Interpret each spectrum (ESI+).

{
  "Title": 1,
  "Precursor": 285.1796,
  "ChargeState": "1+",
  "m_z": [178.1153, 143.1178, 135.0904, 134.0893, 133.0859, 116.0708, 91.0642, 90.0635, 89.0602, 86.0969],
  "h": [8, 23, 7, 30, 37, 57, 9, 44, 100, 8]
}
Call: Small ions: 116.0708 C5H10NO2+, 89.0602 C4H9O2+, 86.0969 C5H12N+. tR 1.6 min.

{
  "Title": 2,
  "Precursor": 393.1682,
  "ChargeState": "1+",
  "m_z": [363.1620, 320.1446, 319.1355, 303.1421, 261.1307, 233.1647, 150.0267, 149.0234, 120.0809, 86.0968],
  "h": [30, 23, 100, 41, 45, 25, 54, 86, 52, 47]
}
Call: Small ions: 120.0809 C8H10N+, 86.0968 C5H12N+. tR 1.7 min.

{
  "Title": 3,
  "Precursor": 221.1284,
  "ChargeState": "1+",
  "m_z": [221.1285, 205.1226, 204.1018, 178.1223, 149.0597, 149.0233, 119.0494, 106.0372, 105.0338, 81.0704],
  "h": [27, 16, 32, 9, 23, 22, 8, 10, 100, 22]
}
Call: Ion C12H17N2O2+, likely [M+H]+ of C12H16N2O2; structure open. Confidence 0.78. tR 1.7 min.
Peak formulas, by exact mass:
- 221.1285: C12H17N2O2+ precursor
- 204.1018: C12H14NO2+
- 178.1223: C11H16NO+
- 149.0597: C9H9O2+
- 119.0494: C8H7O+
- 105.0338: C7H5O+
- 81.0704: C6H9+

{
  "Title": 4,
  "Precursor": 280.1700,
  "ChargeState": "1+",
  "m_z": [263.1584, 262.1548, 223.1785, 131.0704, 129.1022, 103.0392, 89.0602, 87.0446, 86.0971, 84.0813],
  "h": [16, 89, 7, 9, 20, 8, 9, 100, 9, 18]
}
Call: Small ions: 103.0392 C4H7O3+, 89.0602 C4H9O2+, 87.0446 C4H7O2+, 86.0971 C5H12N+, 84.0813 C5H10N+. tR 1.7 min.

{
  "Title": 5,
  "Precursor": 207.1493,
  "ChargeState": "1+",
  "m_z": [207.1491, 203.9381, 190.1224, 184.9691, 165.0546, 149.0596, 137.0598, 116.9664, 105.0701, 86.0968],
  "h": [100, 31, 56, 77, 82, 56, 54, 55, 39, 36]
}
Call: Ion formula probably C12H19N2O+. This scan alone may not settle the call. Much of the strong signal is not assigned to this ion. tR 1.7 min.

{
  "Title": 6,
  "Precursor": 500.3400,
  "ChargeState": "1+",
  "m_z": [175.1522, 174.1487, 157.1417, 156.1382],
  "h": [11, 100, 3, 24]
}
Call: Ion formula probably C27H50NO5S+. Confidence 0.54. tR 1.8 min.
Peak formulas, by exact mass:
- 174.1487: C9H20NO2+
- 156.1382: C9H18NO+
Possible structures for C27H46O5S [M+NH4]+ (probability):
- 0.30 larsucosterol, CC(CCCC(C)(C)O)C1CCC2C3CC=C4CC(OS(=O)(=O)O)CCC4(C)C3CCC12C
- 0.70 other

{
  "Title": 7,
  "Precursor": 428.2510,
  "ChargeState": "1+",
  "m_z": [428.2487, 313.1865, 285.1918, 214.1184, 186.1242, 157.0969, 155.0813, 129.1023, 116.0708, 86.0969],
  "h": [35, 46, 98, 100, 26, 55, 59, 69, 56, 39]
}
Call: Ion formula probably C19H34N5O6+. Confidence 0.56. tR 1.8 min.
Peak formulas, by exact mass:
- 428.2487: C19H34N5O6+ precursor
- 313.1865: C14H25N4O4+
- 285.1918: C13H25N4O3+
- 214.1184: C9H16N3O3+
- 186.1242: C8H16N3O2+
- 157.0969: C7H13N2O2+
- 155.0813: C7H11N2O2+
- 129.1023: C6H13N2O+
- 116.0708: C5H10NO2+
- 86.0969: C5H12N+
Possible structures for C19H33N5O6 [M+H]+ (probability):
- 0.22 CC(C)C(NC(=O)CN)C(=O)NCC(=O)NC(C(=O)N1CCCC1C(=O)O)C(C)C
- 0.78 other

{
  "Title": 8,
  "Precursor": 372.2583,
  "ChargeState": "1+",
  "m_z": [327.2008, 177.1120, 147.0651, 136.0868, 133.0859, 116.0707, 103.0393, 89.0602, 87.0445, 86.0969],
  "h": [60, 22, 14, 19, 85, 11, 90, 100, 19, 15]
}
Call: Ion C16H38NO8+, likely [M+NH4]+ of C16H34O8; structure open. Confidence 0.82. tR 1.8 min.
Peak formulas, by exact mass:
- 327.2008: C14H31O8+
- 177.1120: C8H17O4+
- 147.0651: C6H11O4+
- 103.0393: C4H7O3+
- 89.0602: C4H9O2+
- 87.0445: C4H7O2+
Possible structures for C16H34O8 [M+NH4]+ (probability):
- 0.13 CCOCCOCCOCCOCCOCCOCCOCCO
- 0.87 other

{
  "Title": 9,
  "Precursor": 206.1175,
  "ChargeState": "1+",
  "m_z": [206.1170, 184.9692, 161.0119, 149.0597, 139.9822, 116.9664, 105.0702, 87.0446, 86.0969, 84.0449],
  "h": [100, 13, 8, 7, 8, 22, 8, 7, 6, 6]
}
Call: Ion formula probably C12H16NO2+. tR 1.8 min.

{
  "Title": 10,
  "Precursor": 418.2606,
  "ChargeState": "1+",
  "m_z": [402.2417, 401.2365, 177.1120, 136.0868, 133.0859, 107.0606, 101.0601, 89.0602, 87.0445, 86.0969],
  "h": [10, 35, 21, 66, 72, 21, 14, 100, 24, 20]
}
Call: Mass differences fit NH3 to 401.2365. Small ions: 136.0868 C7H10N3+, 107.0606 C6H7N2+, 101.0601 C5H9O2+, 89.0602 C4H9O2+, 87.0445 C4H7O2+, 86.0969 C5H12N+. tR 1.8 min.

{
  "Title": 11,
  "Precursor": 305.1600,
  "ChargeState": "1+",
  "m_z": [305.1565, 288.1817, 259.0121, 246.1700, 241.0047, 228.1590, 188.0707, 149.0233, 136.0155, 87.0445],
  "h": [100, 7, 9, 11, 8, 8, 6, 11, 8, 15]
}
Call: Small ions: 87.0445 C4H7O2+. tR 1.8 min.

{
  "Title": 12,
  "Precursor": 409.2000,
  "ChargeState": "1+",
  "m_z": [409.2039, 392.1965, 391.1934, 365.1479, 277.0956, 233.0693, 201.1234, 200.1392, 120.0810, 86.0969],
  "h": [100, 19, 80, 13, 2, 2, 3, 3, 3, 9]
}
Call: Small ions: 86.0969 C5H12N+. tR 1.9 min.

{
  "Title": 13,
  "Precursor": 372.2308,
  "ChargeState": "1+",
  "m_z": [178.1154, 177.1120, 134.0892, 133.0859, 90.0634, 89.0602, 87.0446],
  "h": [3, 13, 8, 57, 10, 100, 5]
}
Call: [M+H]+ of C16H34O9, probably Octaethylene glycol, OCCOCCOCCOCCOCCOCCOCCOCCO. The selected precursor is its M+1 isotope peak. Confidence 0.71. tR 1.9 min.

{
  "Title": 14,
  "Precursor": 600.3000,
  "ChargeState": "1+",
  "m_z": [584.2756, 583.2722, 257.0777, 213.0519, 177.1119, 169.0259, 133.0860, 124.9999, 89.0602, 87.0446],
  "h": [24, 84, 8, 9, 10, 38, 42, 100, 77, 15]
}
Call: Ion C22H51NO15P+, likely [M+NH4]+ of C22H47O15P; structure open. Confidence 0.82. tR 2.0 min.
Peak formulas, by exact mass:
- 583.2722: C22H48O15P+
- 257.0777: C8H18O7P+
- 213.0519: C6H14O6P+
- 177.1119: C8H17O4+
- 169.0259: C4H10O5P+
- 124.9999: C2H6O4P+
- 89.0602: C4H9O2+
- 87.0446: C4H7O2+
Possible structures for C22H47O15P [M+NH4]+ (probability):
- 0.20 O=P(O)(O)OCCOCCOCCOCCOCCOCCOCCOCCOCCOCCOCCO (in silico)
- 0.80 other

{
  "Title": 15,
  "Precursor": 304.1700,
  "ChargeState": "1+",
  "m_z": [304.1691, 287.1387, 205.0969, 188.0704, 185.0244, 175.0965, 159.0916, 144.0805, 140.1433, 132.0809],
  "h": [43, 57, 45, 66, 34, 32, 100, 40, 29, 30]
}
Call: Small ions: 144.0805 C10H10N+, 140.1433 C9H18N+, 132.0809 C9H10N+. tR 2.1 min.

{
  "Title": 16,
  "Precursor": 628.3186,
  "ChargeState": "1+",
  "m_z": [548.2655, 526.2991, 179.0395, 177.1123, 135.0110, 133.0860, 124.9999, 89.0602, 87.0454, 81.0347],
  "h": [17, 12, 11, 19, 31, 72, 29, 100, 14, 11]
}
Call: Small ions: 89.0602 C4H9O2+. tR 2.1 min.

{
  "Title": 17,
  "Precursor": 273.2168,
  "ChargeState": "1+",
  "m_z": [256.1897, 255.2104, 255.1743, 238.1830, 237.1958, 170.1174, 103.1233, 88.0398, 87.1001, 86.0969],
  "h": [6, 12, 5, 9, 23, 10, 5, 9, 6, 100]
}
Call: Mass differences fit 2 H2O to 237.1958. Formula candidates: C14H29N2O3+ (57% of fragment height). If right, neutral C14H28N2O3, [M+H]+. Under C14H29N2O3+: fragments: 256.1897 C14H26NO3+, 237.1958 C14H25N2O+, 170.1174 C9H16NO2+, 103.1233 C5H15N2+, 88.0398 C3H6NO2+, 86.0969 C5H12N+. tR 2.1 min.

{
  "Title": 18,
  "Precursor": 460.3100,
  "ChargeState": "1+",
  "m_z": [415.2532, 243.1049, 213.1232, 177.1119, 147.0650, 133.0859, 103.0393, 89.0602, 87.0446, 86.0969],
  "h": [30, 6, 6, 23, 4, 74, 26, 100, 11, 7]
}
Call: [M+NH4]+ of C20H42O10; best candidate, uncertain: PEG-10EO, CCOCCOCCOCCOCCOCCOCCOCCOCCOCCO. Class: Organooxygen compounds. Confidence 0.53. tR 2.1 min.
Peak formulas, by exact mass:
- 415.2532: C18H39O10+
- 177.1119: C8H17O4+
- 147.0650: C6H11O4+
- 103.0393: C4H7O3+
- 89.0602: C4H9O2+
- 87.0446: C4H7O2+
Possible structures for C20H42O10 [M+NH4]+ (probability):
- 0.53 PEG-10EO, CCOCCOCCOCCOCCOCCOCCOCCOCCOCCO
- 0.47 other

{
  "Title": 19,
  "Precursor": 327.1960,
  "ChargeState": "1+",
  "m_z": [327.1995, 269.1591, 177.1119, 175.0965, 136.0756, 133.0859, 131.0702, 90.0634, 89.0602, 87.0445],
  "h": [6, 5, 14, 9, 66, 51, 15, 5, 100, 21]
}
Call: Ion formula probably C21H27O3+. The call may need more than this one scan. Confidence 0.71. tR 2.1 min.
Peak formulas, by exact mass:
- 327.1995: C21H27O3+ precursor
- 131.0702: C6H11O3+
- 87.0445: C4H7O2+

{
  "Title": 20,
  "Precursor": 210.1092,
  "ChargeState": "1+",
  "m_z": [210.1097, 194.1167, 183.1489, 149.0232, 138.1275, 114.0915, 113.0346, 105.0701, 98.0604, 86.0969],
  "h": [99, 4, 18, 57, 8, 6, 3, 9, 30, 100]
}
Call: Ion formula probably C9H17NNaO3+. Another ion of the same compound would help confirm this. Confidence 0.52. tR 2.2 min.
Peak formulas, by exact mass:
- 210.1097: C9H17NNaO3+ precursor
- 114.0915: C6H12NO+
- 105.0701: C8H9+
- 98.0604: C5H8NO+
- 86.0969: C5H12N+

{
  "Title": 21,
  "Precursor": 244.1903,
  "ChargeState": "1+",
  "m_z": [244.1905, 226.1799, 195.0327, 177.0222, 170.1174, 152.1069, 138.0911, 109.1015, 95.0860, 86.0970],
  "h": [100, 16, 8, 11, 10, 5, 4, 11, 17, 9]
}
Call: Ion C13H26NO3+, likely [M+H]+ of C13H25NO3; structure open. Confidence 0.77. tR 2.2 min.
Peak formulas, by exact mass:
- 244.1905: C13H26NO3+ precursor
- 226.1799: C13H24NO2+
- 170.1174: C9H16NO2+
- 109.1015: C8H13+
- 95.0860: C7H11+
- 86.0970: C5H12N+

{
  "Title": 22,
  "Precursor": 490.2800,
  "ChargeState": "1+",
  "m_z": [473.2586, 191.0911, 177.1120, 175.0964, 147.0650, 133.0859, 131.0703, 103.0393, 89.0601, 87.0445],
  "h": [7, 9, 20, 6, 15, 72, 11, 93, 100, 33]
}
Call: Formula candidates: C27H40NO7+ (82% of fragment height). Under C27H40NO7+: fragments: 191.0911 C8H15O5+, 175.0964 C8H15O4+, 147.0650 C6H11O4+, 131.0703 C6H11O3+, 103.0393 C4H7O3+, 87.0445 C4H7O2+. tR 2.2 min.

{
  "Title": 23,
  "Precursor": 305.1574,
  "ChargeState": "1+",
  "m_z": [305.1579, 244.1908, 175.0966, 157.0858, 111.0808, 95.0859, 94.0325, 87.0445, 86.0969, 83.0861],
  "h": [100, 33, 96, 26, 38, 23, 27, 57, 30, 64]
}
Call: Small ions: 111.0808 C7H11O+, 95.0859 C7H11+, 87.0445 C4H7O2+, 86.0969 C5H12N+, 83.0861 C6H11+. tR 2.2 min.

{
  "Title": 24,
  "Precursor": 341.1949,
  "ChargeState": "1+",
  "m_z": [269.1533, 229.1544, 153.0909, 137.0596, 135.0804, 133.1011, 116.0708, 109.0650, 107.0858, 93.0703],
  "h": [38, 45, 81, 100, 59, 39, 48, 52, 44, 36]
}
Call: Small ions: 116.0708 C5H10NO2+, 107.0858 C8H11+, 93.0703 C7H9+. tR 2.3 min.

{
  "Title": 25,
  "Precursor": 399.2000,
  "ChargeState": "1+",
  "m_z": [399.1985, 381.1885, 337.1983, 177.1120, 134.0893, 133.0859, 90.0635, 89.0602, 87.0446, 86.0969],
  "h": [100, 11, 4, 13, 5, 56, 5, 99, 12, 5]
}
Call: Small ions: 89.0602 C4H9O2+, 87.0446 C4H7O2+, 86.0969 C5H12N+. tR 2.3 min.

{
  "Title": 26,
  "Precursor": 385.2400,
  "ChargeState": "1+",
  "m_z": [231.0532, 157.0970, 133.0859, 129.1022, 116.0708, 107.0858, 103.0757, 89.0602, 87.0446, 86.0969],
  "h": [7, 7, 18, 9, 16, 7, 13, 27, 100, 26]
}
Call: Small ions: 116.0708 C5H10NO2+, 107.0858 C8H11+, 89.0602 C4H9O2+, 87.0446 C4H7O2+, 86.0969 C5H12N+. tR 2.3 min.

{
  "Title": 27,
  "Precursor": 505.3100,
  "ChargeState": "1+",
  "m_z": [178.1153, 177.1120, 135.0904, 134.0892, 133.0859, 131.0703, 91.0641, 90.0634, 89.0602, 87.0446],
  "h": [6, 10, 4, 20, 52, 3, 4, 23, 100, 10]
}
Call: [M+H]+ of C22H46O12; best candidate, uncertain: undecaethylene glycol, OCCOCCOCCOCCOCCOCCOCCOCCOCCOCCOCCO. The selected precursor is its M+2 isotope peak. Confidence 0.68. tR 2.3 min.

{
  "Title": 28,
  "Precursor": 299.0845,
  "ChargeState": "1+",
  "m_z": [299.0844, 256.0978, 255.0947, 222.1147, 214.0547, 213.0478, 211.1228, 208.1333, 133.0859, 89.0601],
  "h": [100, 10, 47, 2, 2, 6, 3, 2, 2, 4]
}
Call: Mass differences fit CO2 to 255.0947. Small ions: 89.0601 C4H9O2+. Formula candidates: C16H15N2O2S+ (58% of fragment height); C10H16N2NaO7+ (60% of fragment height). tR 2.3 min.

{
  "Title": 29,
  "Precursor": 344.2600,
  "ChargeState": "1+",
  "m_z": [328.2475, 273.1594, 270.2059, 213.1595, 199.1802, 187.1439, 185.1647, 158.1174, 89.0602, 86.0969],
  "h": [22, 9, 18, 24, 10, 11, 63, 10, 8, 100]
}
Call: Small ions: 89.0602 C4H9O2+, 86.0969 C5H12N+. tR 2.4 min.

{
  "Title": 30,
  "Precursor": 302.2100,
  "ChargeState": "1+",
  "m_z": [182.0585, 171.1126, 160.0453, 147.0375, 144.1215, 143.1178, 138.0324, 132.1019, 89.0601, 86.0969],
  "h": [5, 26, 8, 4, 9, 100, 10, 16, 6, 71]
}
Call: Small ions: 89.0601 C4H9O2+, 86.0969 C5H12N+. tR 2.4 min.

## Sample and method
Species: Homo sapiens
Acquired on: Q Exactive
Preparation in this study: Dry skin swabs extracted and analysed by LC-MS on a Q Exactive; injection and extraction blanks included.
This injection: material: skin swab, left hip (dry swab); clinical group: post rupture; time: 10 days since placement
Study: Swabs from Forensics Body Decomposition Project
Tags: Corpse, Swab, Decomposition
Accession: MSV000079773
